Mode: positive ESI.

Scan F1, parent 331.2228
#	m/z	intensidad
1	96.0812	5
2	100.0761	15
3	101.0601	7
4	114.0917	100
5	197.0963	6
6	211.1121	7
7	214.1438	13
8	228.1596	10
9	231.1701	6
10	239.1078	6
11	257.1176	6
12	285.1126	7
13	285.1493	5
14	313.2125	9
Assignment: Ion C16H31N2O5+, likely [M+H]+ of C16H30N2O5; structure open. A better scan would help confirm this. Confidence 0.77. Observed at 192 s.
Annotated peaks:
96.0812 = C6H10N+
100.0761 = C5H10NO+
101.0601 = C5H9O2+
114.0917 = C6H12NO+
214.1438 = C11H20NO3+
228.1596 = C12H22NO3+
313.2125 = C16H29N2O4+

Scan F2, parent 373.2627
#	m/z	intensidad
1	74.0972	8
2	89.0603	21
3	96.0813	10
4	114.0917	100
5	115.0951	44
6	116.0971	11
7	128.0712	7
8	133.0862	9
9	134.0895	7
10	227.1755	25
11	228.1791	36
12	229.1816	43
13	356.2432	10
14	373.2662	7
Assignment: Fragments with one fitting formula: 133.0862 C6H13O3+, 128.0712 C6H10NO2+, 114.0917 C6H12NO+, 96.0813 C6H10N+, 89.0603 C4H9O2+. Often a marker: 89.0603 (polyethylene glycol unit); isomers are possible. Observed at 152 s.

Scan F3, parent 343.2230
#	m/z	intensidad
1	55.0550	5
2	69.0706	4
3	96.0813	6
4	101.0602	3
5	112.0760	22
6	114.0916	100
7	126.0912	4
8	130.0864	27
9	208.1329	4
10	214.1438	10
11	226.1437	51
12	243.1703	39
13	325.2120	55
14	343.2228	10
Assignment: Ion C17H31N2O5+, likely [M+H]+ of C17H30N2O5; structure open. Confidence 0.74. Observed at 168 s.
Annotated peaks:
55.0550 = C4H7+
96.0813 = C6H10N+
112.0760 = C6H10NO+
114.0916 = C6H12NO+
130.0864 = C6H12NO2+
214.1438 = C11H20NO3+
226.1437 = C12H20NO3+
243.1703 = C12H23N2O3+
343.2228 = precursor

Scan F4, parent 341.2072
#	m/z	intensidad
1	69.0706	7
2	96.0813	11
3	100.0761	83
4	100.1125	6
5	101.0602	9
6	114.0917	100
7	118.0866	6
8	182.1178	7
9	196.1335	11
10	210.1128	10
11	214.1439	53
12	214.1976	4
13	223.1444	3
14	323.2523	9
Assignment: Ion C17H29N2O5+, likely [M+H]+ of C17H28N2O5; structure open. Confidence 0.71. Observed at 197 s.
Annotated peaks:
69.0706 = C5H9+
96.0813 = C6H10N+
100.0761 = C5H10NO+
100.1125 = C6H14N+
101.0602 = C5H9O2+
114.0917 = C6H12NO+
118.0866 = C5H12NO2+
182.1178 = C10H16NO2+
196.1335 = C11H18NO2+
210.1128 = C11H16NO3+
214.1439 = C11H20NO3+

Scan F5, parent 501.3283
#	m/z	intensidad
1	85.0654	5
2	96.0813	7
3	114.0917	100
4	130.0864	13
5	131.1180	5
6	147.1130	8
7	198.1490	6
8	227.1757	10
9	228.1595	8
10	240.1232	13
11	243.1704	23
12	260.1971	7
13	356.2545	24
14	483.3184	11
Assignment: Ion C24H45N4O7+, likely [M+H]+ of C24H44N4O7; structure open. Confidence 0.85. Observed at 200 s.
Annotated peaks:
85.0654 = C5H9O+
96.0813 = C6H10N+
114.0917 = C6H12NO+
130.0864 = C6H12NO2+
131.1180 = C6H15N2O+
147.1130 = C6H15N2O2+
198.1490 = C11H20NO2+
227.1757 = C12H23N2O2+
228.1595 = C12H22NO3+
240.1232 = C12H18NO4+
243.1704 = C12H23N2O3+
260.1971 = C12H26N3O3+
483.3184 = C24H43N4O6+

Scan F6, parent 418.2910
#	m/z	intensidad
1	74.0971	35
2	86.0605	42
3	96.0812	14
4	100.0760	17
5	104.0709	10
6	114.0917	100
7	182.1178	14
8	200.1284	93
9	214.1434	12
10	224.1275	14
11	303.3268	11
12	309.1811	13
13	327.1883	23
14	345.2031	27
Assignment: Fragments with one fitting formula: 114.0917 C6H12NO+, 104.0709 C4H10NO2+, 100.0760 C5H10NO+, 96.0812 C6H10N+, 86.0605 C4H8NO+, 74.0971 C4H12N+. Formula candidates: C20H40N3O6+, score 0.49. Observed at 175 s.

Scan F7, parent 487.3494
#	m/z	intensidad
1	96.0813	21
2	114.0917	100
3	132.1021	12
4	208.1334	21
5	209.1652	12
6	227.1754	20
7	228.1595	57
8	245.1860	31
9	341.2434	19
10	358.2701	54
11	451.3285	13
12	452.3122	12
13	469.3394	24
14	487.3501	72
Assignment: Ion C24H47N4O6+, likely [M+H]+ of C24H46N4O6; structure open. Confidence 0.90. Observed at 166 s.
Annotated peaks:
96.0813 = C6H10N+
114.0917 = C6H12NO+
132.1021 = C6H14NO2+
208.1334 = C12H18NO2+
209.1652 = C12H21N2O+
227.1754 = C12H23N2O2+
228.1595 = C12H22NO3+
245.1860 = C12H25N2O3+
451.3285 = C24H43N4O4+
452.3122 = C24H42N3O5+
469.3394 = C24H45N4O5+
487.3501 = precursor

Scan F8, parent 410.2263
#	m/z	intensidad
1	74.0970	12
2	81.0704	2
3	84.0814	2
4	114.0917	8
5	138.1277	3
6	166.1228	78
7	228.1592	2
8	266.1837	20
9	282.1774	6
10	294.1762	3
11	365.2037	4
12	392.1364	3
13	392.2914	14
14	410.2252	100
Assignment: Ion C18H33N3NaO6+, likely [M+Na]+ of C18H33N3O6; structure open. Class: Carboxylic acids and derivatives. Another ion of the same compound would help confirm this. Confidence 0.81. Observed at 162 s.
Annotated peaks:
74.0970 = C4H12N+
114.0917 = C6H12NO+
166.1228 = C10H16NO+
410.2252 = precursor

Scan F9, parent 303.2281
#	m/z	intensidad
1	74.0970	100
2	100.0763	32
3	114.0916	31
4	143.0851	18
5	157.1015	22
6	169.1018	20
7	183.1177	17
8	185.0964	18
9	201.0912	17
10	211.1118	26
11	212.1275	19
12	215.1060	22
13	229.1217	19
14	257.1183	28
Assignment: Fragments with one fitting formula: 114.0916 C6H12NO+, 100.0763 C5H10NO+, 74.0970 C4H12N+. Formula candidates: C15H31N2O4+, score 0.14. Observed at 188 s.

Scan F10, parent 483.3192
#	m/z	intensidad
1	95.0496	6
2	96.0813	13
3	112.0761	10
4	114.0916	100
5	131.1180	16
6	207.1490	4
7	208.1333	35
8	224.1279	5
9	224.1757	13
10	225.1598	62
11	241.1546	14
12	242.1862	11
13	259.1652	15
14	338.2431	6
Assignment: Tentative composition C24H43N4O6+. Another ion of the same compound would help confirm this. Confidence 0.67. Observed at 201 s.
Annotated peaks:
95.0496 = C6H7O+
96.0813 = C6H10N+
112.0761 = C6H10NO+
114.0916 = C6H12NO+
131.1180 = C6H15N2O+
208.1333 = C12H18NO2+
224.1757 = C12H22N3O+
225.1598 = C12H21N2O2+
241.1546 = C12H21N2O3+
242.1862 = C12H24N3O2+
259.1652 = C12H23N2O4+

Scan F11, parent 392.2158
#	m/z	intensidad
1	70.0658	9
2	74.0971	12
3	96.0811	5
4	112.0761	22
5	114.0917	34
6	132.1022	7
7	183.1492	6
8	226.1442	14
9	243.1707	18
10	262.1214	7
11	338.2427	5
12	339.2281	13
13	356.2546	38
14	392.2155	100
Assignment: Tentative composition C18H31N3NaO5+. Another ion of the same compound would help confirm this. Confidence 0.86. Observed at 163 s.
Annotated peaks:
70.0658 = C4H8N+
74.0971 = C4H12N+
96.0811 = C6H10N+
112.0761 = C6H10NO+
114.0917 = C6H12NO+
132.1022 = C6H14NO2+
183.1492 = C10H19N2O+
226.1442 = C12H20NO3+
243.1707 = C12H23N2O3+
339.2281 = C18H31N2O4+
392.2155 = precursor

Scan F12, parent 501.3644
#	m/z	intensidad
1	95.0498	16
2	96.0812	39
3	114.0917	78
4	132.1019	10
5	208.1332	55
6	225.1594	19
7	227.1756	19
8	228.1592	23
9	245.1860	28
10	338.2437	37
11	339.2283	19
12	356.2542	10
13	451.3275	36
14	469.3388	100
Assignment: Tentative composition C25H49N4O6+. Confidence 0.53. Observed at 177 s.
Annotated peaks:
95.0498 = C6H7O+
96.0812 = C6H10N+
114.0917 = C6H12NO+
132.1019 = C6H14NO2+
208.1332 = C12H18NO2+
227.1756 = C12H23N2O2+
245.1860 = C12H25N2O3+
339.2283 = C18H31N2O4+
469.3388 = C24H45N4O5+

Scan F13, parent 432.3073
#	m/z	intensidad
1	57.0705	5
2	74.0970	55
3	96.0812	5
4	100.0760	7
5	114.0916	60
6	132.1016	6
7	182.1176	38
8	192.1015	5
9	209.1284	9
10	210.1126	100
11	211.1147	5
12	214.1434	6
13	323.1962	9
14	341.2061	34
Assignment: Fragments with one fitting formula: 114.0916 C6H12NO+, 100.0760 C5H10NO+, 74.0970 C4H12N+. Observed at 162 s.

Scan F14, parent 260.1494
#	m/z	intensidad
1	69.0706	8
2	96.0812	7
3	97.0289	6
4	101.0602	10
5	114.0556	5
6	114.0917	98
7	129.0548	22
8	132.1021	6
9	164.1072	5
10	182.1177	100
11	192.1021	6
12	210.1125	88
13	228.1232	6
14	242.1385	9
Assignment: [M+H]+ of C12H21NO5; a weak lead is 6-(5-carboxypentylamino)-6-oxohexanoic acid, O=C(O)CCCCCNC(=O)CCCCC(=O)O or something close to it. Class: Fatty Acyls. Confidence 0.51. Observed at 169 s.
Candidates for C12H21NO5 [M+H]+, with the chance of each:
6-(5-carboxypentylamino)-6-oxohexanoic acid, O=C(O)CCCCCNC(=O)CCCCC(=O)O (0.33)
other (0.67)
Annotated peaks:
69.0706 = C5H9+
96.0812 = C6H10N+
97.0289 = C5H5O2+
101.0602 = C5H9O2+
114.0556 = C5H8NO2+
114.0917 = C6H12NO+
129.0548 = C6H9O3+
132.1021 = C6H14NO2+
164.1072 = C10H14NO+
182.1177 = C10H16NO2+
192.1021 = C11H14NO2+
210.1125 = C11H16NO3+
228.1232 = C11H18NO4+
242.1385 = C12H20NO4+

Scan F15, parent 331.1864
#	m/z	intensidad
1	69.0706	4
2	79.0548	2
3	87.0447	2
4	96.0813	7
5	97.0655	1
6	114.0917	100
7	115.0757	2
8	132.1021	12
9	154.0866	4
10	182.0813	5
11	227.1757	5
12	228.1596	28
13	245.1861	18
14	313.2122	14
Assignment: Tentative composition C15H27N2O6+. Confidence 0.70. Observed at 186 s.
Candidates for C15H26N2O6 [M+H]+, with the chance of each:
CC(C)C(=O)NCCCCCC(=O)NC(CCC(=O)O)C(=O)O (0.13)
other (0.87)
Annotated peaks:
96.0813 = C6H10N+
114.0917 = C6H12NO+
132.1021 = C6H14NO2+
182.0813 = C9H12NO3+
227.1757 = C12H23N2O2+
228.1596 = C12H22NO3+
245.1861 = C12H25N2O3+

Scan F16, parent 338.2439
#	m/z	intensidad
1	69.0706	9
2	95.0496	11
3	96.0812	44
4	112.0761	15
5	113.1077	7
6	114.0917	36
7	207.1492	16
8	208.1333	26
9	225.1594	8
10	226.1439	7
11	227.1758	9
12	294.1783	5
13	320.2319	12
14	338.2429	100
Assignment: Fragments with one fitting formula: 114.0917 C6H12NO+, 113.1077 C6H13N2+, 112.0761 C6H10NO+, 96.0812 C6H10N+, 95.0496 C6H7O+, 69.0706 C5H9+. Observed at 148 s.

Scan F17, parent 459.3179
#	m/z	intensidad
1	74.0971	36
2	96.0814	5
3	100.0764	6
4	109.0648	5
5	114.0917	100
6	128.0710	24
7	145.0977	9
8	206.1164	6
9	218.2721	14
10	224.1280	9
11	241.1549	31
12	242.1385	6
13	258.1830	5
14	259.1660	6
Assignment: Fragments with one fitting formula: 145.0977 C6H13N2O2+, 128.0710 C6H10NO2+, 114.0917 C6H12NO+, 109.0648 C7H9O+, 100.0764 C5H10NO+, 74.0971 C4H12N+. Formula candidates: C22H43N4O6+, score 0.34. Observed at 192 s.

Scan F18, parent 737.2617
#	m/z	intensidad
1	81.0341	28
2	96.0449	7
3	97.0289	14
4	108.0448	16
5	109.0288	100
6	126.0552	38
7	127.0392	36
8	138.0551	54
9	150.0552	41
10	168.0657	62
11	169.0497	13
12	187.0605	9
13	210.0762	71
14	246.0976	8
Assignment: Fragments with one fitting formula: 168.0657 C8H10NO3+, 150.0552 C8H8NO2+, 138.0551 C7H8NO2+, 127.0392 C6H7O3+, 126.0552 C6H8NO2+, 109.0288 C6H5O2+, 108.0448 C6H6NO+, 97.0289 C5H5O2+, 96.0449 C5H6NO+, 81.0341 C5H5O+. Formula candidates: C30H45N2O19+, score 0.48. Observed at 192 s.

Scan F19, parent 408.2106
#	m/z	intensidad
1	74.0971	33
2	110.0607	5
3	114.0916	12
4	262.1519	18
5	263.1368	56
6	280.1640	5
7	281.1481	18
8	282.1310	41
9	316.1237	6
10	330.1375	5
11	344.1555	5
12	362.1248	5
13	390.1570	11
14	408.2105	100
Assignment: Ion C18H31N3NaO6+, likely [M+Na]+ of C18H31N3O6; structure open. Another ion of the same compound would help confirm this. Confidence 0.76. Observed at 192 s.
Annotated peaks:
74.0971 = C4H12N+
110.0607 = C6H8NO+
114.0916 = C6H12NO+
263.1368 = C12H20N2NaO3+
280.1640 = C12H23N3NaO3+
281.1481 = C12H22N2NaO4+
408.2105 = precursor

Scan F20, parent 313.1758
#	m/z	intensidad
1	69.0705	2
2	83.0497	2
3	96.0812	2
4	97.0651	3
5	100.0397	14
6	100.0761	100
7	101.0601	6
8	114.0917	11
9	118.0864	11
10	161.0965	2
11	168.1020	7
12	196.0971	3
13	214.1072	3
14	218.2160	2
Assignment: Tentative composition C15H25N2O5+. Confidence 0.54. Observed at 198 s.
Annotated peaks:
100.0397 = C4H6NO2+
100.0761 = C5H10NO+
101.0601 = C5H9O2+
114.0917 = C6H12NO+
118.0864 = C5H12NO2+
168.1020 = C9H14NO2+

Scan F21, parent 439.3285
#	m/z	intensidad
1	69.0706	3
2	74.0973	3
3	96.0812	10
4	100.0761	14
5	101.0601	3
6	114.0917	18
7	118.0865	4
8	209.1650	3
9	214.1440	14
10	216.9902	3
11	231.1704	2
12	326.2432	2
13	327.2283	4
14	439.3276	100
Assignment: Formula candidates: C23H43N4O4+, score 0.84. Top candidate: [M+H]+ of C23H42N4O4. If C23H43N4O4+: fragments: 327.2283 C17H31N2O4+, 231.1704 C11H23N2O3+, 214.1440 C11H20NO3+, 209.1650 C12H21N2O+, 118.0865 C5H12NO2+, 114.0917 C6H12NO+, 101.0601 C5H9O2+, 100.0761 C5H10NO+, 96.0812 C6H10N+, 74.0973 C4H12N+, 69.0706 C5H9+. Observed at 188 s.

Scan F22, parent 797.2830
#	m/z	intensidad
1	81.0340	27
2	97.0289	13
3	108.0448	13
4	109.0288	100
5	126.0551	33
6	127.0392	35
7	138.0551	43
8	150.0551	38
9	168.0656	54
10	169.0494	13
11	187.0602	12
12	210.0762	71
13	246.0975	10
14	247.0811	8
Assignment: Tentative composition C32H49N2O21+. Confidence 0.55. Observed at 191 s.
Annotated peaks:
81.0340 = C5H5O+
97.0289 = C5H5O2+
108.0448 = C6H6NO+
109.0288 = C6H5O2+
126.0551 = C6H8NO2+
127.0392 = C6H7O3+
138.0551 = C7H8NO2+
150.0551 = C8H8NO2+
168.0656 = C8H10NO3+
169.0494 = C8H9O4+
187.0602 = C8H11O5+
210.0762 = C10H12NO4+
246.0975 = C10H16NO6+
247.0811 = C10H15O7+

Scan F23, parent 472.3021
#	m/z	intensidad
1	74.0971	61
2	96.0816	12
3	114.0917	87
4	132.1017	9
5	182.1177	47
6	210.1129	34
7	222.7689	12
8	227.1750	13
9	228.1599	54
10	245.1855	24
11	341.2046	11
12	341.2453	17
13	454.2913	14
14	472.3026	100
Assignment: Ion C23H42N3O7+, likely [M+H]+ of C23H41N3O7; structure open. Confidence 0.88. Observed at 157 s.
Annotated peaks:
74.0971 = C4H12N+
96.0816 = C6H10N+
114.0917 = C6H12NO+
132.1017 = C6H14NO2+
182.1177 = C10H16NO2+
210.1129 = C11H16NO3+
228.1599 = C12H22NO3+
341.2453 = C18H33N2O4+
472.3026 = precursor

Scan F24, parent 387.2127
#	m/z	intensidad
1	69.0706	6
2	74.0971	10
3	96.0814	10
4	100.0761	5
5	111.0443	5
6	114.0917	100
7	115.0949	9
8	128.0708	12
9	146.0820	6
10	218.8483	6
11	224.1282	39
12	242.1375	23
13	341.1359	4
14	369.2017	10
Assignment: Tentative composition C18H31N2O7+. Confidence 0.56. Observed at 189 s.
Annotated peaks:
69.0706 = C5H9+
74.0971 = C4H12N+
96.0814 = C6H10N+
100.0761 = C5H10NO+
111.0443 = C6H7O2+
114.0917 = C6H12NO+
128.0708 = C6H10NO2+
146.0820 = C6H12NO3+
224.1282 = C12H18NO3+

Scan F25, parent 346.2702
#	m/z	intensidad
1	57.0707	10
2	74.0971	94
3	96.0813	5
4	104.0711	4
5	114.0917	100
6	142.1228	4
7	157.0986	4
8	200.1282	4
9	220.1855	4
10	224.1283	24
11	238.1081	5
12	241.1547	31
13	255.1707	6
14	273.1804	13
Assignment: Fragments with one fitting formula: 114.0917 C6H12NO+, 74.0971 C4H12N+. Observed at 156 s.

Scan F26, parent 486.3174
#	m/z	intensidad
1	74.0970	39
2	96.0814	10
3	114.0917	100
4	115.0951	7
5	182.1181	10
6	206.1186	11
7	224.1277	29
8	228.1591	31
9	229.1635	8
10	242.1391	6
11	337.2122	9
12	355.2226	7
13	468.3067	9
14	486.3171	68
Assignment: Likely O=C(O)CCCCCNC(=O)CCCCCNC(=O)CCCCCNC(=O)CCCCC(=O)O (C24H43N3O7, [M+H]+). Confidence 0.72. Observed at 175 s.
Candidates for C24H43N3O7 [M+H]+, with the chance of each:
O=C(O)CCCCCNC(=O)CCCCCNC(=O)CCCCCNC(=O)CCCCC(=O)O (0.72)
other (0.28)
Annotated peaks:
74.0970 = C4H12N+
96.0814 = C6H10N+
114.0917 = C6H12NO+
182.1181 = C10H16NO2+
206.1186 = C12H16NO2+
242.1391 = C12H20NO4+ (piece *C(=O)CCCCCNC(=O)CCCCC(=O)O)
486.3171 = precursor

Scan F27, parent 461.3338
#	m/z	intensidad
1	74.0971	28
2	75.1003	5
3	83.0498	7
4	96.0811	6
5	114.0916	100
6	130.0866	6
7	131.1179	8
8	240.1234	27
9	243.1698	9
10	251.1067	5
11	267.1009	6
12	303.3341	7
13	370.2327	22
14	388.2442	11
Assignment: Fragments with one fitting formula: 131.1179 C6H15N2O+, 130.0866 C6H12NO2+, 114.0916 C6H12NO+, 96.0811 C6H10N+, 83.0498 C5H7O+, 74.0971 C4H12N+. Formula candidates: C22H45N4O6+, score 0.19. Observed at 163 s.

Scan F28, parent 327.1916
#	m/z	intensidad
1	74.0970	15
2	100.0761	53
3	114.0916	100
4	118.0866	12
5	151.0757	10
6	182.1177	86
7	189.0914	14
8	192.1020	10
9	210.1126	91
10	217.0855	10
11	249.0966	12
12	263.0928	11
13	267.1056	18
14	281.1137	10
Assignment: Tentative composition C16H27N2O5+. A better scan would help confirm this. Confidence 0.82. Observed at 191 s.
Annotated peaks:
74.0970 = C4H12N+
100.0761 = C5H10NO+
114.0916 = C6H12NO+
118.0866 = C5H12NO2+
151.0757 = C9H11O2+
182.1177 = C10H16NO2+
192.1020 = C11H14NO2+
210.1126 = C11H16NO3+

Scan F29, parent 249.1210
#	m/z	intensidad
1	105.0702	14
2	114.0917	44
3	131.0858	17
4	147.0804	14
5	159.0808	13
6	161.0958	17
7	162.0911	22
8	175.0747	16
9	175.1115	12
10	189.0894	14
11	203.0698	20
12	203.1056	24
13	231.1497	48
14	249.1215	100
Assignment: Fragments with one fitting formula: 114.0917 C6H12NO+, 105.0702 C8H9+. Observed at 167 s.

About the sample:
Source given for the study: environmental samples
Mass spectrometer: Q Exactive HF
Preparation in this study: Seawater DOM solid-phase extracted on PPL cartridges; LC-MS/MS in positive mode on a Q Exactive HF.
Method: LC-MS/MS positive mode, Q Exactive HF
Extract: PPL solid-phase extraction
Material: seawater dissolved organic matter
Setting: incubation experiment E1
Study: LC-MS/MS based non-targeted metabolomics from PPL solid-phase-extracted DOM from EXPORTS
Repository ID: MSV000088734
